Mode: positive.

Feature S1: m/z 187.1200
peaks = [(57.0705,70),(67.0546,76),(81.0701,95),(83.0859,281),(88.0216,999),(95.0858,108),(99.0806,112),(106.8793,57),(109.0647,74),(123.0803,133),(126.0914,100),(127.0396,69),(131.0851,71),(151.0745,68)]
Small ions: 95.0858 C7H11+, 83.0859 C6H11+, 81.0701 C6H9+, 67.0546 C5H7+, 57.0705 C4H9+. No confident formula. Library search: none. Retention time: 12 s.

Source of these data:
Sample origin: Homo sapiens
MS platform: Q Exactive
Extract: ethanol-water (9:1)
Method: C18 positive ESI, Q Exactive
Clinical group: healthy
Material: anal region
Title: Amerindians UrbanizationGradient
